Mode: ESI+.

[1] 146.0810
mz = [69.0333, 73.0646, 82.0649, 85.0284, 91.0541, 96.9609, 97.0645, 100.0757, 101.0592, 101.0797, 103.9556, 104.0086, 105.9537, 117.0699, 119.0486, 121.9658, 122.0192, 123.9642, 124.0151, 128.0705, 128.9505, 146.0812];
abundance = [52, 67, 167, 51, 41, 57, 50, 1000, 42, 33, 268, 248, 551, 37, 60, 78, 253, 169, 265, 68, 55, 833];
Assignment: C6H12NO3+; most likely C6H11NO3 as [M+H]+. No structure assigned. tR 532 s.

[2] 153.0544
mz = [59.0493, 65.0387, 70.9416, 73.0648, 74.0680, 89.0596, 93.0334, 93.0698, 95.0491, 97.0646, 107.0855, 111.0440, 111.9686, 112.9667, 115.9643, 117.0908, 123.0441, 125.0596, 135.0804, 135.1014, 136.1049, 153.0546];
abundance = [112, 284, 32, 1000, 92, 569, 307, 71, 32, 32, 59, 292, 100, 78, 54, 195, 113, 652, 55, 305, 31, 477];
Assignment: Ion formula C8H9O3+; adduct and structure open. tR 547 s.

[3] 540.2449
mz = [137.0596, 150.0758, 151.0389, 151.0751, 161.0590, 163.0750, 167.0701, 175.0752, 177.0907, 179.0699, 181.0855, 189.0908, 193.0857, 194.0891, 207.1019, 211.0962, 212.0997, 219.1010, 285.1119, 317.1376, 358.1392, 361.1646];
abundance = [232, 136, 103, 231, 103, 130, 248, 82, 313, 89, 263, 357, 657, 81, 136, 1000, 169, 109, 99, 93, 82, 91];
ion = ["C8H9O2+", "C5H12NO4+", "C8H7O3+", "C9H11O2+", "C10H9O2+", "C10H11O2+", "C9H11O3+", "C11H11O2+", "C11H13O2+", "C10H11O3+", "C10H13O3+", "C12H13O2+", "C11H13O3+", "", "C12H15O3+", "C11H15O4+", "", "C13H15O3+", "C17H17O4+", "C18H21O5+", "", "C20H25O6+"]
Assignment: C26H38NO11+; most likely C26H34O11 as [M+NH4]+. No structure assigned. tR 548 s.

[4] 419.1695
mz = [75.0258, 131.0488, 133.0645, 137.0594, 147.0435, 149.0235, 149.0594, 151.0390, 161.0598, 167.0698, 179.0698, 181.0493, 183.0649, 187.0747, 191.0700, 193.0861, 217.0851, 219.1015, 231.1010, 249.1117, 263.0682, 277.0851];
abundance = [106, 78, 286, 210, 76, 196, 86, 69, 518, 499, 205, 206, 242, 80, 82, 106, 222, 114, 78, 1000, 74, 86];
ion = ["", "C9H7O+", "C9H9O+", "C8H9O2+", "C9H7O2+", "C8H5O3+", "C9H9O2+", "C8H7O3+", "C10H9O2+", "C9H11O3+", "C10H11O3+", "C9H9O4+", "C9H11O4+", "C12H11O2+", "C11H11O3+", "C11H13O3+", "C13H13O3+", "C13H15O3+", "C14H15O3+", "C14H17O4+", "", ""]
Assignment: C22H27O8+; most likely C22H26O8 as [M+H]+. No structure assigned. tR 544 s.
Structure candidates, most likely first: 0.46 syringaresinol, COc1cc(C2OCC3C(c4cc(OC)c(O)c(OC)c4)OCC23)cc(OC)c1O as [M+H]+; 0.03 COc1cc(C2OC(c3cc(OC)c(O)c(OC)c3)C(CO)C2CO)cc(OC)c1O as [M+H-H2O]+; 0.51 other

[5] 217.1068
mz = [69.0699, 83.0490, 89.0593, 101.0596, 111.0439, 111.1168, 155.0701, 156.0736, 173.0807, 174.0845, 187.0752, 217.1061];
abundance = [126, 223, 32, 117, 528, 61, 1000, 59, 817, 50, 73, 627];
ion = ["C5H9+", "C5H7O+", "", "C5H9O2+", "C6H7O2+", "C8H15+", "C8H11O3+", "", "C8H13O4+", "", "", "C10H17O5+ (precursor)"]
Assignment: [M+H]+ of C10H16O5; best candidate, uncertain: Lactone G (AA-DEG), O=C1CCCCC(=O)OCCOCCO1. tR 536 s.
Structure candidates for C10H16O5 [M+H]+, most likely first: 0.61 Lactone G (AA-DEG), O=C1CCCCC(=O)OCCOCCO1; 0.39 other

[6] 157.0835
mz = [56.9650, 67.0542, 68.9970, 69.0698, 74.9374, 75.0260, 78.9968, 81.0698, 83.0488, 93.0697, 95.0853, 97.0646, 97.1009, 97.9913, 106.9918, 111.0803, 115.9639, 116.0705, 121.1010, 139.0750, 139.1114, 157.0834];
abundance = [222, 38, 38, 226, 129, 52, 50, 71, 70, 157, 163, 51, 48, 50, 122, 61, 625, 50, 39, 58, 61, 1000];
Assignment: Ion formula probably C6H14NaO3+. This scan alone may not settle the call. Much of the strong signal is not assigned to this ion. tR 535 s.

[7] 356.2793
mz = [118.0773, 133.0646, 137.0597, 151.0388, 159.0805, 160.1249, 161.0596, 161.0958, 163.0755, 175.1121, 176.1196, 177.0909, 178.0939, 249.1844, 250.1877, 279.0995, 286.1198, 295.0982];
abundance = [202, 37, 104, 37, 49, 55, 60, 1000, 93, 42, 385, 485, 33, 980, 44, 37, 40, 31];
ion = ["C9H10+•", "", "C8H9O2+", "", "C11H11O+", "", "C10H9O2+", "C11H13O+", "C10H11O2+", "C12H15O+", "C12H16O+•", "C11H13O2+", "", "", "", "", "", ""]
Assignment: [M+NH4]+ of C20H34O4; best candidate, uncertain: 1,4-bis(2-tert-butylperoxypropan-2-yl)benzene, CC(C)(C)OOC(C)(C)c1ccc(C(C)(C)OOC(C)(C)C)cc1. tR 534 s.
Structure candidates for C20H34O4 [M+NH4]+, most likely first: 0.56 1,4-bis(2-tert-butylperoxypropan-2-yl)benzene, CC(C)(C)OOC(C)(C)c1ccc(C(C)(C)OOC(C)(C)C)cc1; 0.44 other

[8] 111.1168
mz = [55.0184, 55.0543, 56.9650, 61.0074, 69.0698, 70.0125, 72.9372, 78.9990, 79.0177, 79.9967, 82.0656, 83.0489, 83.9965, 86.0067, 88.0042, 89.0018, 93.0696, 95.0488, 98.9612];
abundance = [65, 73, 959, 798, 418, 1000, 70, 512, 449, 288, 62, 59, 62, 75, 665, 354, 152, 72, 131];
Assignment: Ion formula probably C8H15+. May be an in-source fragment. Much of the strong signal is not assigned to this ion. tR 532 s.

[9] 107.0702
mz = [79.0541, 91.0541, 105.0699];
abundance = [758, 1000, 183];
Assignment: C4H11O3+; most likely C4H10O3 as [M+H]+. No structure assigned. Much of the strong signal is not assigned to this ion. tR 543 s.

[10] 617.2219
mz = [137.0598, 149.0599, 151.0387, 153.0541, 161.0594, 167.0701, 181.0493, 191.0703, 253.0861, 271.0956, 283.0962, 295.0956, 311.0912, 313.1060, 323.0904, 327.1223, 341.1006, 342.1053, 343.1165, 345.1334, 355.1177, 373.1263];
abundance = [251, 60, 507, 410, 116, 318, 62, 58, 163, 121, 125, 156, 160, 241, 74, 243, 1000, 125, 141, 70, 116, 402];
ion = ["C8H9O2+", "C9H9O2+", "C8H7O3+", "C8H9O3+", "C10H9O2+", "C9H11O3+", "C9H9O4+", "C11H11O3+", "C16H13O3+", "C16H15O4+", "C17H15O4+", "C18H15O4+", "C18H15O5+", "C18H17O5+", "C19H15O5+", "C19H19O5+", "C19H17O6+", "", "C19H19O6+", "C19H21O6+", "C20H19O6+", "C20H21O7+"]
Assignment: C31H37O13+; most likely C31H36O13 as [M+H]+. No structure assigned. tR 547 s.

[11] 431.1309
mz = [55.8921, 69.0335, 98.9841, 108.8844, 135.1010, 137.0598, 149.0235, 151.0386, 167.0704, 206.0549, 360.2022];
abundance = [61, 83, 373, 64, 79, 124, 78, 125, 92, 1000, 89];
ion = ["", "C4H5O+", "", "", "C6H15O3+", "C8H9O2+", "C8H5O3+", "C8H7O3+", "C9H11O3+", "C9H11NaO4+•", ""]
Assignment: Ion formula probably C20H24NaO9+. tR 541 s.

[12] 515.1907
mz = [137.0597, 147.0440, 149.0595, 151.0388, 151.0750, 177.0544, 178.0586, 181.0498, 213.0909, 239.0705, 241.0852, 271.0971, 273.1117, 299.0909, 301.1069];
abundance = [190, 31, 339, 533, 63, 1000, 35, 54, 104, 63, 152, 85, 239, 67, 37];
ion = ["C8H9O2+", "", "C9H9O2+", "C8H7O3+", "C9H11O2+", "C10H9O3+", "", "C9H9O4+", "C14H13O2+", "C15H11O3+", "C15H13O3+", "C16H15O4+", "C16H17O4+", "C17H15O5+", ""]
Assignment: C27H31O10+; most likely C27H30O10 as [M+H]+. No structure assigned. tR 531 s.
Structure candidates for C27H30O10 [M+H]+, most likely first: 0.34 COc1cc(C(CO)C(=O)c2ccc(OC(CO)C(O)c3ccc(O)c(OC)c3)c(OC)c2)ccc1O; 0.66 other

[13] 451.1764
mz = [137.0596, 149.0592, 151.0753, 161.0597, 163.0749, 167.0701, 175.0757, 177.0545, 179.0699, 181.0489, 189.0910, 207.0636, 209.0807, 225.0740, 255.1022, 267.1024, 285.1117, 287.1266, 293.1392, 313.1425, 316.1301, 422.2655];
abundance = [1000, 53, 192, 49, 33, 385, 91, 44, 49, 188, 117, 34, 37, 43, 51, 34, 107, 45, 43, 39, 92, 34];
ion = ["C8H9O2+", "C9H9O2+", "C9H11O2+", "C10H9O2+", "", "C9H11O3+", "C11H11O2+", "C10H9O3+", "C10H11O3+", "C9H9O4+", "C12H13O2+", "", "", "", "C16H15O3+", "", "C17H17O4+", "C17H19O4+", "C16H21O5+", "", "", ""]
Assignment: Ion formula probably C26H27O7+. This scan alone may not settle the call. tR 539 s.
Structure candidates for C26H26O7 [M+H]+, most likely first: 0.22 COc1cc(C2Oc3cc(OCCO)c4c(c3CC2O)CCc2cc(O)ccc2-4)ccc1O; 0.78 other

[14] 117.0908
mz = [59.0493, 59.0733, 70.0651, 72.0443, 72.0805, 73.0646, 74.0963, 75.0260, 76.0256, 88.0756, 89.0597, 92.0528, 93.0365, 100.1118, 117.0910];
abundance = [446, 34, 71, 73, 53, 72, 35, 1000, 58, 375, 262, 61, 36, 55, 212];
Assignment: Ion formula C6H13O2+; adduct and structure open. Another ion of the same compound would help confirm this. tR 545 s.

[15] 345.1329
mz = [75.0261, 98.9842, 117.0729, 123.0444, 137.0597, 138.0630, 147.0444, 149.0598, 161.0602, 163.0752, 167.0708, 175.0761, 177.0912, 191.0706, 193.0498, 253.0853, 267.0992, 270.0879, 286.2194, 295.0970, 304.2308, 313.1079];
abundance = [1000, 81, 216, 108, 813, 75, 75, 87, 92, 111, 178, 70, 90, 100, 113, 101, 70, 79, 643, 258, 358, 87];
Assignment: Ion formula probably C19H21O6+. This scan alone may not settle the call. Much of the strong signal is not assigned to this ion. tR 533 s.

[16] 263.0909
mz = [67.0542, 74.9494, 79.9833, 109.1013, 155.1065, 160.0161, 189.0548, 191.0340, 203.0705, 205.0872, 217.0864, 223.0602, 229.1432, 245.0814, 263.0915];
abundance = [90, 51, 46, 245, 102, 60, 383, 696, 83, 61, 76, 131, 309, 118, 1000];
ion = ["C5H7+", "", "", "", "", "", "C11H9O3+", "C10H7O4+", "C12H11O3+", "", "C13H13O3+", "C11H11O5+", "", "C14H13O4+", "C14H15O5+ (precursor)"]
Assignment: Ion formula probably C14H15O5+. This scan alone may not settle the call. tR 546 s.
Structure candidates for C14H14O5 [M+H]+, most likely first: 0.10 Celereoin, CC(C)(O)C1Cc2c(cc3oc(=O)ccc3c2O)O1; 0.04 CC1(C)Oc2ccc3c(=O)ccoc3c2C(O)C1O; 0.86 other

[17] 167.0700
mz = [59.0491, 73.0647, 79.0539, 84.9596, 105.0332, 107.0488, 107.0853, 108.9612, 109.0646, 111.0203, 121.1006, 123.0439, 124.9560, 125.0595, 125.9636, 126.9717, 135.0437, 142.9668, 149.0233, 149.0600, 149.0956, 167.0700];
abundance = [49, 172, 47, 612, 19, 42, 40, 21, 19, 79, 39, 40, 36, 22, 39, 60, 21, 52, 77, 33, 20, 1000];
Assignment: C9H11O3+; most likely C9H10O3 as [M+H]+. No structure assigned. tR 538 s.

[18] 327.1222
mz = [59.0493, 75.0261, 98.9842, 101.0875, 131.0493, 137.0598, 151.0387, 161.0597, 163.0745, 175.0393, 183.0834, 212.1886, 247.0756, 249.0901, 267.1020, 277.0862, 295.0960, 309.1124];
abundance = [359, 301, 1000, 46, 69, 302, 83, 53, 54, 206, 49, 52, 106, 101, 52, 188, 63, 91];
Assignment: Ion formula probably C19H19O5+. This scan alone may not settle the call. tR 531 s.

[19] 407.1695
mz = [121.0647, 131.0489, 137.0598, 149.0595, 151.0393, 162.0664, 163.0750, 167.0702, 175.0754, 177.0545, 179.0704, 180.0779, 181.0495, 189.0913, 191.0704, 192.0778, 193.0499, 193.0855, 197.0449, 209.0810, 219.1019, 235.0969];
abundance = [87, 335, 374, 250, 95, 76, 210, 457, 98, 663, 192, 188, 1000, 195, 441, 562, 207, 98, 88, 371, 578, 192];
ion = ["C8H9O+", "C9H7O+", "C8H9O2+", "C9H9O2+", "C8H7O3+", "", "C10H11O2+", "C9H11O3+", "C11H11O2+", "C10H9O3+", "C10H11O3+", "C10H12O3+•", "C9H9O4+", "C12H13O2+", "C11H11O3+", "C11H12O3+•", "C10H9O4+", "C11H13O3+", "C9H9O5+", "C11H13O4+", "C13H15O3+", "C13H15O4+"]
Assignment: C21H27O8+; most likely C21H26O8 as [M+H]+. No structure assigned. tR 532 s.
Structure candidates for C21H26O8 [M+H]+, most likely first: 0.07 COc1cc(C(O)C(CO)Oc2c(OC)cc(C=CCO)cc2OC)ccc1O; 0.05 CC=C(C)C(=O)OC(c1cc(OC)c2c(c1)OCO2)C(C)OC(=O)C1(C)OC1C; 0.88 other

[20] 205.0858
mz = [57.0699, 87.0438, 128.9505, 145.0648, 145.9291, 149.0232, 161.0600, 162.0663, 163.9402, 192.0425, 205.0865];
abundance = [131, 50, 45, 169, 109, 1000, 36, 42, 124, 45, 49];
ion = ["C4H9+", "C4H7O2+", "", "C10H9O+", "", "C8H5O3+", "", "", "", "", "C12H13O3+ (precursor)"]
Assignment: [M+H-H2O]+ of C12H14O4; best candidate, uncertain: Monobutyl phthalate, CCCCOC(=O)c1ccccc1C(=O)O. tR 538 s.
Structure candidates for C12H14O4 [M+H-H2O]+, most likely first: 0.63 Monobutyl phthalate, CCCCOC(=O)c1ccccc1C(=O)O; 0.37 other

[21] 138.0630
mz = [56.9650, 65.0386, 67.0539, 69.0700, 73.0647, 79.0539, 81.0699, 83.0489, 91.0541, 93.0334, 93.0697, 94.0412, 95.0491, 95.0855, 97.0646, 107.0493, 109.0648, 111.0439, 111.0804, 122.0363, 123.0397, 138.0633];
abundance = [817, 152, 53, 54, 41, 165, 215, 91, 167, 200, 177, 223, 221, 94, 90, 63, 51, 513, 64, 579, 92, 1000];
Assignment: Ion formula probably C8H9O2+. The selected precursor is its M+1 isotope peak. tR 540 s.

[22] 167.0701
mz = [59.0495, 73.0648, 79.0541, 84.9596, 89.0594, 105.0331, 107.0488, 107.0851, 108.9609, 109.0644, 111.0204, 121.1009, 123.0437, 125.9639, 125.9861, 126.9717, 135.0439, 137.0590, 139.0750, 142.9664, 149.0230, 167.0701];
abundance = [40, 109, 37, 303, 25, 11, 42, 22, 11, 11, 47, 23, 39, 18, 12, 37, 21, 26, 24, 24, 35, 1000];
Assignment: Ion formula probably C9H11O3+. May be an in-source fragment. tR 548 s.

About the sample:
Listed for the study as a whole: Bacteria, Fungi
Mass spectrometer: Q Exactive Plus
Method: reverse phase LC-MS/MS, Q Exactive Plus
Material: wood shavings extract
Extract: 50% methanol soak
Project: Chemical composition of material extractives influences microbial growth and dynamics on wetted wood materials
Tags: metabolomics, built environment, wood
